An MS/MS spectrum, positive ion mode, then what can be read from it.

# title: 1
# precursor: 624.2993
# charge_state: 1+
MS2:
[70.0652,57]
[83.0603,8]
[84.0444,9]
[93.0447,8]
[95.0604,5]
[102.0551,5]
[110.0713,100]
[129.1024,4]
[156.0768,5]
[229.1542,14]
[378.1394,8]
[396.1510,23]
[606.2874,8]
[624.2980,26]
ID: C27H42N7O10+; most likely C27H41N7O10 as [M+H]+. No structure assigned. Observed at 197 s.
Candidates for C27H41N7O10 [M+H]+, with the chance of each: CCCC(NC(=O)C1CCCN1C(=O)C(CCC(=O)O)NC(=O)C(Cc1cnc[nH]1)NC(=O)CCC(N)C(=O)O)C(=O)OC (in silico), p=0.09 | CCC(C)C(NC(=O)C(Cc1cnc[nH]1)NC(=O)C(CCC(=O)O)NC(=O)C(N)CCC(=O)O)C(=O)N1CCCC1C(=O)O (in silico), p=0.03 | none of these, p=0.88
Fragment ions: 624.2980 precursor | 606.2874 C27H40N7O9+ (H2O lost) | 396.1510 C16H22N5O7+ | 229.1542 C11H21N2O3+ | 156.0768 C6H10N3O2+ | 129.1024 C6H13N2O+ | 110.0713 C5H8N3+ | 102.0551 C4H8NO2+ | 95.0604 C5H7N2+ | 93.0447 C5H5N2+ | 84.0444 C4H6NO+ | 83.0603 C4H7N2+ | 70.0652 C4H8N+

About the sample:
Organism: Homo sapiens
Mass spectrometer: Q Exactive
Sample: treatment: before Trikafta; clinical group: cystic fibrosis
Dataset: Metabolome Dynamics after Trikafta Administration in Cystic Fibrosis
